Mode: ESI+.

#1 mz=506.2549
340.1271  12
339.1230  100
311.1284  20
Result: Formula candidates: C30H36NO6+ 0.25. Eluted at 6.0 min.

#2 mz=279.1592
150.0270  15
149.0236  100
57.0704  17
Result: Tentatively Dibutyl phthalate, CCCCOC(=O)c1ccccc1C(=O)OCCCC or a related isomer (C16H22O4, [M+H]+). Class: Benzene and substituted derivatives. Eluted at 6.1 min.
Peak formulas, by exact mass: 57.0704 C4H9+; 149.0236 C8H5O3+
Ranked candidates for C16H22O4 [M+H]+: Dibutyl phthalate, CCCCOC(=O)c1ccccc1C(=O)OCCCC, p=0.55; Diisobutyl phthalate, CC(C)COC(=O)c1ccccc1C(=O)OCC(C)C, p=0.11; none of these, p=0.34

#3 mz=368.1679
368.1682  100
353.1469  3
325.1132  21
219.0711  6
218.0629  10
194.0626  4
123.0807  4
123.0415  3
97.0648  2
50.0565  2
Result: Ion C22H26NO2S+, likely [M+H]+ of C22H25NO2S; structure open. A better scan would help confirm this. Eluted at 6.2 min.
Peak formulas, by exact mass: 97.0648 C6H9O+; 123.0807 C8H11O+; 218.0629 C12H12NOS+; 219.0711 C12H13NOS+•; 325.1132 C19H19NO2S+•; 368.1682 precursor

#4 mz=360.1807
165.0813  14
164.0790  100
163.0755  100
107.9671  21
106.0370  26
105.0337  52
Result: [M+NH4]+ of C20H22O5; probably Di(propylene glycol) dibenzoate, CC(COCC(C)OC(=O)c1ccccc1)OC(=O)c1ccccc1 or a near isomer. Much of the strong signal is not assigned to this ion. Eluted at 6.0 min.

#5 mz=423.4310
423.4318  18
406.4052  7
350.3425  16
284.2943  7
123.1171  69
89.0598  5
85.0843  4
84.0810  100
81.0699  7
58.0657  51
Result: [M+H]+ of C27H54N2O; probably N-(2,2,6,6-tetramethylpiperidin-4-yl)octadecanamide, CCCCCCCCCCCCCCCCCC(=O)NC1CC(C)(C)NC(C)(C)C1 or a near isomer. Class: Fatty Acyls. Eluted at 6.3 min.
Peak formulas, by exact mass: 58.0657 C3H8N+; 81.0699 C6H9+; 84.0810 C5H10N+; 123.1171 C9H15+; 350.3425 C23H44NO+ loss of C4H11N; 406.4052 C27H52NO+ loss of NH3; 423.4318 precursor
Ranked candidates for C27H54N2O [M+H]+: N-(2,2,6,6-tetramethylpiperidin-4-yl)octadecanamide, CCCCCCCCCCCCCCCCCC(=O)NC1CC(C)(C)NC(C)(C)C1, p=0.77; none of these, p=0.23

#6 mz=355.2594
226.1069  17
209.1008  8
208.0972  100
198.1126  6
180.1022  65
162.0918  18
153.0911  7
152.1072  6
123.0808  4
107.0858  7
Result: Ion C19H35N2O4+, likely [M+NH4]+ of C19H31NO4; structure open. Eluted at 6.3 min.
Peak formulas, by exact mass: 107.0858 C8H11+; 123.0808 C8H11O+; 152.1072 C9H14NO+; 153.0911 C9H13O2+; 162.0918 C10H12NO+; 180.1022 C10H14NO2+; 198.1126 C10H16NO3+; 226.1069 C11H16NO4+

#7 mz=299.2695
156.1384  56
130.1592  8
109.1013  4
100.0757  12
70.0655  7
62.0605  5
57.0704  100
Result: Ion C17H35N2O2+, likely [M+H]+ of C17H34N2O2; structure open. Eluted at 6.1 min.
Peak formulas, by exact mass: 57.0704 C4H9+; 62.0605 C2H8NO+; 70.0655 C4H8N+; 100.0757 C5H10NO+; 109.1013 C8H13+; 130.1592 C8H20N+; 156.1384 C9H18NO+

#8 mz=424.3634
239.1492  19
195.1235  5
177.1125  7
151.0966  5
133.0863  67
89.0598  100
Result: [M+NH4]+ of C22H46O6; probably Laureth-5, CCCCCCCCCCCCOCCOCCOCCOCCOCCO or a near isomer. Class: Organooxygen compounds. Eluted at 6.4 min.
Peak formulas, by exact mass: 151.0966 C6H15O4+; 195.1235 C8H19O5+; 239.1492 C10H23O6+
Ranked candidates for C22H46O6 [M+NH4]+: Laureth-5, CCCCCCCCCCCCOCCOCCOCCOCCOCCO, p=0.49; CCCCCCCCCCC(C)OCCOCCOCCOCCOCCO, p=0.17; CCCCCCCCCC(CC)OCCOCCOCCOCCOCCO, p=0.09; CCCCCCCC(CCCC)OCCOCCOCCOCCOCCO, p=0.04; none of these, p=0.21

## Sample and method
Species: Homo sapiens
Acquired on: Q Exactive
Treatment: hydrogen peroxide bleaching
Material: tooth crown (enamel and dentin)
Method: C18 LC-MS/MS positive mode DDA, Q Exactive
Data set: phase 3 300 human teeth samples
